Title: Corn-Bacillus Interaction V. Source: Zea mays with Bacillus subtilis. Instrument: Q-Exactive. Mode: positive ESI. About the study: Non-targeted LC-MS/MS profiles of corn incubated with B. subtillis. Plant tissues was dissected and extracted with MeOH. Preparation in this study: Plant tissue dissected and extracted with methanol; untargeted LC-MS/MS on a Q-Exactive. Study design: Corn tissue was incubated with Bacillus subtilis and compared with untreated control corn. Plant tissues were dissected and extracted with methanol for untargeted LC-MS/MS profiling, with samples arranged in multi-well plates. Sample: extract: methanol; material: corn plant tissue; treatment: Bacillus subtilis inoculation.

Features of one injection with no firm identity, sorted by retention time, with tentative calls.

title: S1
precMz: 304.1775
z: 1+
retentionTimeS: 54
86.097 | 266 (C5H12N+);
90.977 | 198;
100.077 | 269 (C5H10NO+);
115.088 | 175;
132.103 | 182;
145.099 | 89;
159.114 | 96;
162.077 | 92 (C7H8N5+);
217.137 | 281;
226.897 | 85;
245.128 | 999 (C14H17N2O2+ (loss of CH5N3));
246.135 | 201 (C12H16N5O+ (loss of C3H6O));
253.883 | 155;
304.176 | 988 (C15H22N5O2+ (precursor))
END
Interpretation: Tentatively N=C(N)NCCCC1NC(=O)C(Cc2ccccc2)NC1=O or a related isomer (C15H21N5O2, [M+H]+). This scan alone may not settle the call. (p = 0.67).
Structure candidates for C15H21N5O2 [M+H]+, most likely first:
- N=C(N)NCCCC1NC(=O)C(Cc2ccccc2)NC1=O (0.67)
- not listed (0.33)

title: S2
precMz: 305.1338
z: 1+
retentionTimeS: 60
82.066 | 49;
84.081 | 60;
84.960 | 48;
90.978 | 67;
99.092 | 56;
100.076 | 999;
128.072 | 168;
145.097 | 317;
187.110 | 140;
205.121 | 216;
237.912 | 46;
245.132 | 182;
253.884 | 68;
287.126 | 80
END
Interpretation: Ranked ion formulas (unconfirmed): C12H21N2O7+ 0.57. Top candidate: [M+H]+ of C12H20N2O7. If C12H21N2O7+: fragments: 145.097 C6H13N2O2+, 100.076 C5H10NO+, 99.092 C5H11N2+, 84.081 C5H10N+, 82.066 C5H8N+. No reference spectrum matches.

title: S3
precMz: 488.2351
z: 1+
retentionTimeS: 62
86.060 | 794 (C4H8NO+);
86.097 | 39;
143.083 | 218;
143.120 | 48;
148.062 | 49 (C6H6N5+);
171.076 | 371 (C7H11N2O3+);
205.082 | 150 (C7H13N2O5+);
206.931 | 20;
300.123 | 39;
318.129 | 999 (C12H20N3O7+);
319.133 | 157;
389.879 | 21;
430.277 | 25
END
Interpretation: Tentatively CC(C)CC(NC(=O)CN)C(=O)N1CC(O)CC1C(=O)NCC(=O)NC(CCC(=O)O)C(=O)O or a related isomer (C20H33N5O9, [M+H]+). (p = 0.52).
Structure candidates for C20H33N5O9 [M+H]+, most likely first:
- CC(C)CC(NC(=O)CN)C(=O)N1CC(O)CC1C(=O)NCC(=O)NC(CCC(=O)O)C(=O)O (0.41)
- CCC(C)C(NC(=O)CN)C(=O)N1CC(O)CC1C(=O)NCC(=O)NC(CCC(=O)O)C(=O)O (in silico) (0.04)
- not listed (0.55)

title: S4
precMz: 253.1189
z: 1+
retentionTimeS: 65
84.961 | 180;
90.977 | 53;
95.086 | 61 (C7H11+);
104.108 | 185;
120.081 | 772 (C8H10N+);
166.086 | 999 (C9H12NO2+ (loss of C3H5NO2));
167.090 | 92;
201.925 | 65;
207.116 | 188;
212.950 | 70;
213.923 | 428;
230.960 | 61;
231.935 | 115;
253.121 | 55 (C12H17N2O4+ (precursor))
END
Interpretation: Tentatively Ser-phe, NC(CO)C(=O)NC(Cc1ccccc1)C(=O)O or a related isomer (C12H16N2O4, [M+H]+). (p = 0.51).
Structure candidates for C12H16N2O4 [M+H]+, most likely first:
- Ser-phe, NC(CO)C(=O)NC(Cc1ccccc1)C(=O)O (0.25)
- not listed (0.75)

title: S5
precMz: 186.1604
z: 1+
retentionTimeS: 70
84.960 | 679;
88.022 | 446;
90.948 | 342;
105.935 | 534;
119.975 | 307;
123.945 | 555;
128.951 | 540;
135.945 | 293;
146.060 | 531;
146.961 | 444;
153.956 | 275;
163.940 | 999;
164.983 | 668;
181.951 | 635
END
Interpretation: No confident formula. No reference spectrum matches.

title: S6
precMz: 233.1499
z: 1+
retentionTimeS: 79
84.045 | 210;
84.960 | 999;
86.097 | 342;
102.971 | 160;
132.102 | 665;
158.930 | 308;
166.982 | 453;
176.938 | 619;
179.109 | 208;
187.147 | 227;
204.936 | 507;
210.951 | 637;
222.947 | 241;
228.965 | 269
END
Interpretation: Likely formula C10H20N2O4 ([M+H]+, ion C10H21N2O4+). Much of the strong signal is not assigned to this ion.

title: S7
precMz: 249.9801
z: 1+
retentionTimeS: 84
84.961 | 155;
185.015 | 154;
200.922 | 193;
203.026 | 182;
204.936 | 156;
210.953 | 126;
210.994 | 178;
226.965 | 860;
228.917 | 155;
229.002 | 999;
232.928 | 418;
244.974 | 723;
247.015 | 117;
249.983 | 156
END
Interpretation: Likely inorganic or metal-containing ion. (p = 0.80)

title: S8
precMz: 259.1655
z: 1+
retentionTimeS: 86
84.082 | 175 (C5H10N+);
84.960 | 77;
86.097 | 127 (C5H12N+);
98.061 | 146 (C5H8NO+);
102.056 | 61 (C4H8NO2+);
107.050 | 215;
136.076 | 999 (C8H10NO+);
155.084 | 151;
161.130 | 163;
172.954 | 58;
233.133 | 72;
237.908 | 319;
243.137 | 116;
255.922 | 63
END
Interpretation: Tentative composition C12H23N2O4+. Another ion of the same compound would help confirm this. (p = 0.73)

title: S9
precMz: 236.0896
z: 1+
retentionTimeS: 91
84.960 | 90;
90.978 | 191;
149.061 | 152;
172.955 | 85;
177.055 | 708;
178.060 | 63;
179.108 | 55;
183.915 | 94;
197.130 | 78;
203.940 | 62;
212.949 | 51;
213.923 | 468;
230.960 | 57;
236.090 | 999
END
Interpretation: The ion is C10H15NNaO4+. Another ion of the same compound would help confirm this.

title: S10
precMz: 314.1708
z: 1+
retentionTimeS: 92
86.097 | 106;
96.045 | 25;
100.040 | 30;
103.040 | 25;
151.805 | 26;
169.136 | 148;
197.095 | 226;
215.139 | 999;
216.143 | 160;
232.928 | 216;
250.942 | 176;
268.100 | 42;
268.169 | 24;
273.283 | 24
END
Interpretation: Ranked ion formulas (unconfirmed): C14H24N3O5+ 0.23. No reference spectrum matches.

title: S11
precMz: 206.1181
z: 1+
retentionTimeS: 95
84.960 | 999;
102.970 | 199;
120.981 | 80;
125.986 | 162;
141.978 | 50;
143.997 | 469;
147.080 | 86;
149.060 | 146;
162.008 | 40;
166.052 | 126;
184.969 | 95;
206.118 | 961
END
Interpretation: Likely calcium adduct ion: CaC6H20N3O2+. (p = 0.64)

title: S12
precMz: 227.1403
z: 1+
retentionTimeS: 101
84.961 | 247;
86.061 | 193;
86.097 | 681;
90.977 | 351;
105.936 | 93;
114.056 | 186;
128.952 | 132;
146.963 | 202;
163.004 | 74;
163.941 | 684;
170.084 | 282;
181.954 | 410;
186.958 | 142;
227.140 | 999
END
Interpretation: Small ions: 86.097 C5H12N+. No confident formula. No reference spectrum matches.

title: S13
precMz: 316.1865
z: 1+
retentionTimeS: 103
86.097 | 338 (C5H12N+);
87.056 | 78 (C3H7N2O+);
116.071 | 999 (C5H10NO2+);
117.075 | 52;
128.108 | 25;
129.102 | 148 (C6H13N2O+);
143.119 | 20;
162.078 | 58;
173.129 | 690 (C8H17N2O2+);
174.134 | 55;
201.124 | 103 (C9H17N2O3+);
275.163 | 30
END
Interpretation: Likely formula C14H25N3O5 ([M+H]+, ion C14H26N3O5+). (p = 0.98).
Structure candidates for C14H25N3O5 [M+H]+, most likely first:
- Ser-Ile-Pro, CCC(C)C(NC(=O)C(N)CO)C(=O)N1CCCC1C(=O)O (0.22)
- Ser-Leu-Pro, CC(C)CC(NC(=O)C(N)CO)C(=O)N1CCCC1C(=O)O (0.17)
- not listed (0.61)

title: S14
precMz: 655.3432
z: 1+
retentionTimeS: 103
86.061 | 183 (C4H8NO+);
127.087 | 302 (C6H11N2O+);
155.082 | 308 (C7H11N2O2+);
157.099 | 80;
171.079 | 219 (C10H9N3+•);
226.121 | 83;
260.124 | 591;
332.151 | 265;
357.177 | 999;
358.183 | 122;
368.240 | 68;
414.207 | 227;
485.244 | 204;
655.349 | 93 (C28H47N8O10+ (precursor))
END
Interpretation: Tentative composition C28H47N8O10+. This scan alone may not settle the call. (p = 0.64)

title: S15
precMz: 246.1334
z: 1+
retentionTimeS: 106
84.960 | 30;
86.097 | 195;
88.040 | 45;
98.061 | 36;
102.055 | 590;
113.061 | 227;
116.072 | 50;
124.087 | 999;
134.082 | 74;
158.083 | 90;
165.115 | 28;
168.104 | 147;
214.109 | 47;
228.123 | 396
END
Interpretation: Tentative composition C11H20NO5+.

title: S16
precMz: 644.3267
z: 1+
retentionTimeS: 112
86.061 | 198 (C4H8NO+);
86.097 | 314 (C5H12N+);
159.077 | 87 (C6H11N2O3+);
171.115 | 153;
187.074 | 462 (C10H9N3O+•);
189.087 | 999 (C7H13N2O4+);
225.163 | 82 (C17H21+);
227.139 | 310 (C11H19N2O3+);
255.134 | 290 (C12H19N2O4+);
286.144 | 204 (C17H20NO3+);
357.183 | 199;
428.249 | 326;
438.242 | 153;
456.253 | 207
END
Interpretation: Likely formula C27H45N7O11 ([M+H]+, ion C27H46N7O11+). (p = 0.90)

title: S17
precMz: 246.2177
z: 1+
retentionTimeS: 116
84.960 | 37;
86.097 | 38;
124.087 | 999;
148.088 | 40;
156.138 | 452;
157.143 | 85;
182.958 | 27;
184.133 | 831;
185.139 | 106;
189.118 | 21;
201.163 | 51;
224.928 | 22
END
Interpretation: Small ions: 156.138 C9H18NO+. Ranked ion formulas (unconfirmed): C12H28N3O2+ 0.14. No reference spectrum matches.

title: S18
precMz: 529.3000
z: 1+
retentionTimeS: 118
86.061 | 284 (C4H8NO+);
86.097 | 121 (C5H12N+);
143.083 | 133;
171.077 | 999 (C7H11N2O3+);
172.082 | 111;
197.131 | 70;
242.153 | 93 (C16H20NO+);
270.123 | 76 (C15H16N3O2+);
270.145 | 402 (C12H20N3O4+);
271.152 | 94 (C10H19N6O3+);
359.193 | 792 (C15H27N4O6+);
360.159 | 74;
360.201 | 133 (C17H30NO7+);
412.267 | 95 (C17H38N3O8+)
END
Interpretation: Likely formula C23H40N6O8 ([M+H]+, ion C23H41N6O8+). This scan alone may not settle the call. (p = 0.80)

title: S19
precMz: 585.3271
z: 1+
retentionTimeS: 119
86.097 | 369 (C5H12N+);
155.084 | 190;
199.111 | 353 (C12H13N3+•);
225.126 | 95;
226.122 | 223 (C15H16NO+);
227.106 | 561 (C15H15O2+);
229.122 | 179 (C15H17O2+);
242.153 | 166 (C16H20NO+);
247.115 | 474 (C7H15N6O4+);
304.137 | 199 (C11H20N4O6+•);
344.182 | 999 (C15H26N3O6+);
345.189 | 155 (C13H25N6O5+);
401.186 | 579;
585.333 | 90
END
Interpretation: Likely formula C26H44N6O9 ([M+H]+, ion C26H45N6O9+). (p = 0.74)

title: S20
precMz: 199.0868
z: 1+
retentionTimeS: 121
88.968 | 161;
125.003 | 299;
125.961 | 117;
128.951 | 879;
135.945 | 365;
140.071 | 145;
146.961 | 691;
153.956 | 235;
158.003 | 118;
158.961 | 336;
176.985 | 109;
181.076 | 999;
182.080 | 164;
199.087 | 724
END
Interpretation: Likely formula C12H10N2O ([M+H]+, ion C12H11N2O+). Much of the strong signal is not assigned to this ion.

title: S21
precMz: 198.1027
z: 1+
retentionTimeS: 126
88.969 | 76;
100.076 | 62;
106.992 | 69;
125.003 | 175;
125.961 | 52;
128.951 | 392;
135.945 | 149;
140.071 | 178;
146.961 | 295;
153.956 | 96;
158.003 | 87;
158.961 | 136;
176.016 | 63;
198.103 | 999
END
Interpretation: No confident formula. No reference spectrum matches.

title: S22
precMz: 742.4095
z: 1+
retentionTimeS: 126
86.061 | 117 (C4H8NO+);
101.072 | 62 (C4H9N2O+);
129.104 | 136;
130.051 | 119 (C5H8NO3+);
147.076 | 321 (C5H11N2O3+);
157.099 | 64;
171.078 | 129 (C10H9N3+•);
197.167 | 72;
204.100 | 145;
317.111 | 65 (C12H13N8O3+);
317.145 | 999;
318.153 | 144;
324.231 | 58;
398.280 | 103 (C24H36N3O2+)
END
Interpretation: Tentative composition C32H56N9O11+. (p = 0.78)

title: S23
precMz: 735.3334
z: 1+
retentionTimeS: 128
86.060 | 537 (C4H8NO+);
90.977 | 62;
143.083 | 266;
171.077 | 999 (C7H11N2O3+);
228.097 | 63 (C9H14N3O4+);
242.114 | 512 (C10H16N3O4+);
290.137 | 112;
297.159 | 70 (C18H21N2O2+);
357.140 | 441;
358.148 | 76;
418.211 | 72;
466.266 | 63;
531.240 | 847 (C21H35N6O10+);
532.254 | 297
END
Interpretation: Likely formula C32H46N8O12 ([M+H]+, ion C32H47N8O12+). (p = 0.77).
Structure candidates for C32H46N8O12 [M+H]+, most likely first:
- CC(NC(=O)CNC(=O)C1CC(O)CN1C(=O)C(Cc1ccccc1)NC(=O)CN)C(=O)NC(CC(=O)O)C(=O)NCC(=O)NC(C(=O)O)C(C)C (in silico) (0.14)
- not listed (0.86)

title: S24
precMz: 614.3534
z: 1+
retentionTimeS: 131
86.061 | 274 (C4H8NO+);
86.097 | 404 (C5H12N+);
129.104 | 346;
157.099 | 234;
189.087 | 999 (C7H13N2O4+);
197.168 | 225;
211.146 | 185;
225.162 | 286;
228.138 | 253 (C15H18NO+);
299.209 | 156 (C14H27N4O3+);
313.191 | 386 (C19H25N2O2+);
327.208 | 401 (C20H27N2O2+);
398.277 | 471;
426.279 | 353
END
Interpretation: Likely formula C27H47N7O9 ([M+H]+, ion C27H48N7O9+). (p = 0.88)

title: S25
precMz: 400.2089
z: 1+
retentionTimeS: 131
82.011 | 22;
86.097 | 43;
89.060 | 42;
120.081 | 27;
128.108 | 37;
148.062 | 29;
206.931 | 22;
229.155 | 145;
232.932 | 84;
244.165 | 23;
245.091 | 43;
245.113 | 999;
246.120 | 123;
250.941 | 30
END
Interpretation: Ranked ion formulas (unconfirmed): C18H30N3O7+ 0.08. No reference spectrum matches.

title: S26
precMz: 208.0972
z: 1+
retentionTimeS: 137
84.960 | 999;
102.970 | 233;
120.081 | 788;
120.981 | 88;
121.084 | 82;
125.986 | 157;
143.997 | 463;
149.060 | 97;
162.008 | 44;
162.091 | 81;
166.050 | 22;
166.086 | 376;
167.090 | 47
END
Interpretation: C11H13NO3, seen as [M+H]+; assigned to N-acetylphenylalanine, CC(=O)NC(Cc1ccccc1)C(=O)O. Much of the strong signal is not assigned to this ion.

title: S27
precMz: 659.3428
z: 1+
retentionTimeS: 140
82.982 | 24;
143.120 | 22;
171.115 | 31;
217.134 | 256 (C13H17N2O+);
218.140 | 42;
245.090 | 47;
245.117 | 999 (C15H17O3+);
246.121 | 171;
268.169 | 39;
357.250 | 21;
392.188 | 21;
489.244 | 96 (C23H33N6O6+);
490.182 | 21;
490.247 | 89
END
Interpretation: [M+H]+ of C32H46N6O9; probably CC(NC(=O)C(N)C(C)C)C(=O)N1CCCC1C(=O)NC(Cc1ccccc1)C(=O)N1CCCC1C(=O)NC(CCC(=O)O)C(=O)O or a near isomer. (p = 0.77).
Structure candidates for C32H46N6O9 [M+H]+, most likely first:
- CC(NC(=O)C(N)C(C)C)C(=O)N1CCCC1C(=O)NC(Cc1ccccc1)C(=O)N1CCCC1C(=O)NC(CCC(=O)O)C(=O)O (0.77)
- not listed (0.23)

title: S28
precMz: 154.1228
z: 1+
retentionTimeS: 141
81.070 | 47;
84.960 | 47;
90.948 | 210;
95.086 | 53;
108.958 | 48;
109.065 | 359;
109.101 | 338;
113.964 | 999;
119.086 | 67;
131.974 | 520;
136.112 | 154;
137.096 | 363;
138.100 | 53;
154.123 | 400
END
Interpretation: The ion is C9H16NO+. Much of the strong signal is not assigned to this ion.

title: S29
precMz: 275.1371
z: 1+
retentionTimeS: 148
84.961 | 183;
170.098 | 39;
210.951 | 343;
211.978 | 48;
212.949 | 158;
228.965 | 158;
229.931 | 41;
229.990 | 41;
230.959 | 61;
232.929 | 46;
235.173 | 71;
248.125 | 999 (C12H19NNaO3+ (loss of HCN));
249.133 | 201;
275.137 | 878 (C13H20N2NaO3+ (precursor))
END
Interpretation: Tentative composition C13H20N2NaO3+. (p = 0.66)
